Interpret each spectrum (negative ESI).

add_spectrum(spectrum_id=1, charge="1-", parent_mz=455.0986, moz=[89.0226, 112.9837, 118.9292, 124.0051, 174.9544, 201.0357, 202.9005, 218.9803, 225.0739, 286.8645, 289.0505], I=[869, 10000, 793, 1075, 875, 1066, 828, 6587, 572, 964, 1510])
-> Formula candidates: C22H20FN4O2S2-, score 0.27. RT 1.2 min. CE 25.

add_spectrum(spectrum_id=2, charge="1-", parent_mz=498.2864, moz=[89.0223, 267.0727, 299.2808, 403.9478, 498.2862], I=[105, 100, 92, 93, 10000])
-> Best ion formula, uncertain: C26H44NO6S-. RT 1.2 min. CE 25.

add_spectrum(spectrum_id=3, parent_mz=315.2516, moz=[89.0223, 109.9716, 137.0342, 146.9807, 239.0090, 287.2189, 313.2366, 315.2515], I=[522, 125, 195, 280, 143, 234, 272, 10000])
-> Best ion formula, uncertain: C18H35O4-. A better scan would help confirm this. RT 1.2 min. CE 25.

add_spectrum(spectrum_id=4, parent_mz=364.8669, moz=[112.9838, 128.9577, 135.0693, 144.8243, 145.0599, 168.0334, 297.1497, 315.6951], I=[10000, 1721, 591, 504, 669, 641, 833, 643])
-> Reads as inorganic or metal-containing ion. (p = 0.80). RT 1.3 min. CE 25.

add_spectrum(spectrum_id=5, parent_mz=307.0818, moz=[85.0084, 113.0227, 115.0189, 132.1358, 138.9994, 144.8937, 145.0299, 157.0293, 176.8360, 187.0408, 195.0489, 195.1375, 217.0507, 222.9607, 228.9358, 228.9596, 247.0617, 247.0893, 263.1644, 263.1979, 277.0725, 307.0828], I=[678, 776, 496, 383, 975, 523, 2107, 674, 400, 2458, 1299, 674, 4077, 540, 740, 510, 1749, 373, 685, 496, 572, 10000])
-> Neutral losses: C2H4O2 to 247.0617, C6H10O5 to 145.0299. RT 1.2 min. CE 25.

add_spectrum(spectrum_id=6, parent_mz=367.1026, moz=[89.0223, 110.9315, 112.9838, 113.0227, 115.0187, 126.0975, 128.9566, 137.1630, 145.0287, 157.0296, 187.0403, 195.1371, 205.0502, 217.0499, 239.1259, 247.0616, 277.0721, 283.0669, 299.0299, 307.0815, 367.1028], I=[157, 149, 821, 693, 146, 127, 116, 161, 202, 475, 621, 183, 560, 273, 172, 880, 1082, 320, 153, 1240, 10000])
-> Neutral losses: C2H4O2 to 307.0815, C6H10O5 to 205.0502, C6H12O6 to 187.0403. RT 1.2 min. CE 25.

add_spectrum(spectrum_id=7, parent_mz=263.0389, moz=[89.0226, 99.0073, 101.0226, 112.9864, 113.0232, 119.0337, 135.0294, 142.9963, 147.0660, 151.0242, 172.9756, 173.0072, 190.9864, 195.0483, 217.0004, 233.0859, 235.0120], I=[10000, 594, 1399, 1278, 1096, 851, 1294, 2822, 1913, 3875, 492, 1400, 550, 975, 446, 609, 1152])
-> No confident match or formula. RT 1.2 min. CE 25.

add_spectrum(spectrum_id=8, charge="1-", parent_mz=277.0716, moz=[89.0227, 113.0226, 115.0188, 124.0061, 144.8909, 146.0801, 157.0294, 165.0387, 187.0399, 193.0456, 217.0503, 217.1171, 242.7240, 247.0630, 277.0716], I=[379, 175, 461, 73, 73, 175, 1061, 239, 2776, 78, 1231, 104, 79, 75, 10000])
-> Neutral losses: C2H4O2 to 217.0503, C6H10O5 to 115.0188. RT 1.2 min. CE 25.

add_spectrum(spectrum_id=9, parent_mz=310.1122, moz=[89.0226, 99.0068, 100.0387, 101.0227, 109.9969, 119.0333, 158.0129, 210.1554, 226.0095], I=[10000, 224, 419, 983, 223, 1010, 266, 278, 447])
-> Best ion formula, uncertain: C11H20NO9-. Much of the strong signal is not assigned to this ion. RT 1.3 min. CE 25.

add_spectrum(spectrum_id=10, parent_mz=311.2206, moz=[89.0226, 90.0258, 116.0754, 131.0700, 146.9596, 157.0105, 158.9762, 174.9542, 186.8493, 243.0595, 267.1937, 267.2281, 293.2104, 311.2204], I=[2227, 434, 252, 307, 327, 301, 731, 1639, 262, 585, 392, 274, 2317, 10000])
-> Ion formula C18H31O4-; adduct and structure open. A better scan would help confirm this. RT 1.3 min. CE 25.

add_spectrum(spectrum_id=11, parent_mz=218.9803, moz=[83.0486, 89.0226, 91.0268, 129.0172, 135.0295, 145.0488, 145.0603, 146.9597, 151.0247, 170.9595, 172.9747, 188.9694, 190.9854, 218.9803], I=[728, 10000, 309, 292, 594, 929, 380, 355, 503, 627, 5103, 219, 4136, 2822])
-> Reads as inorganic or metal-containing ion. (p = 0.80). RT 1.2 min. CE 25.

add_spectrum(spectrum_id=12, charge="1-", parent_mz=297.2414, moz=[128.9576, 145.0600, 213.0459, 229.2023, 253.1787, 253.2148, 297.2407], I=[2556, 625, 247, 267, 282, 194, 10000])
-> Ion formula C18H33O3-; adduct and structure open. A better scan would help confirm this. The spectrum may be mixed. RT 1.3 min. CE 25.

add_spectrum(spectrum_id=13, parent_mz=242.0782, moz=[78.9572, 88.0387, 89.0225, 130.1132, 152.9943, 168.0263, 168.0411, 171.0049, 198.1522, 225.1481, 242.0780], I=[793, 388, 479, 268, 843, 546, 3320, 386, 247, 1137, 10000], ion=["", "", "", "", "C3H6O5P- (loss of C4H11NO)", "", "C4H11NO4P- (loss of C3H6O2)", "C3H8O6P- (loss of C4H9N)", "", "", "C7H17NO6P- precursor"])
-> Ion formula C7H17NO6P-; adduct and structure open. A better scan would help confirm this. (p = 0.98). RT 1.3 min. CE 25.

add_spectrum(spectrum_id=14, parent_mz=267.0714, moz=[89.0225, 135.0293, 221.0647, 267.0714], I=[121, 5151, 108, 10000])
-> Best ion formula, uncertain: C10H11N4O5-. (p = 0.84). RT 1.2 min. CE 25.

add_spectrum(spectrum_id=15, charge="1-", parent_mz=431.1376, moz=[83.0118, 89.0227, 97.0278, 101.0226, 113.0227, 115.0386, 119.0331, 125.0229, 143.0332, 161.0436, 179.0541, 218.9804, 221.0647, 263.0070, 263.0754, 281.0854, 341.1058], I=[276, 10000, 654, 2262, 1060, 236, 667, 240, 779, 4595, 2422, 207, 2285, 330, 573, 275, 201], ion=["", "", "C5H5O2-", "C4H5O3-", "C5H5O3-", "", "C4H7O4-", "", "C6H7O4-", "C6H9O5-", "C6H11O6-", "", "C8H13O7-", "", "C10H15O8-", "", ""])
-> Best ion formula, uncertain: C15H27O14-. (p = 0.64). RT 1.3 min. CE 25.

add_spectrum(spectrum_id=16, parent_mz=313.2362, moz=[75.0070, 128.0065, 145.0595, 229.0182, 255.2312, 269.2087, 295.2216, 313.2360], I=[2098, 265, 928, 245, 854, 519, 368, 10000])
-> Ion formula C18H33O4-; adduct and structure open. A better scan would help confirm this. RT 1.3 min. CE 25.

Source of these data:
Organism: Mus musculus
Mass spectrometer: Thermo Q Exactive Plus Orbitrap
Material: liver
Time: 16 weeks
Treatment: high-fat diet
Genotype: wild type
Method: negative mode, reversed phase C18
Run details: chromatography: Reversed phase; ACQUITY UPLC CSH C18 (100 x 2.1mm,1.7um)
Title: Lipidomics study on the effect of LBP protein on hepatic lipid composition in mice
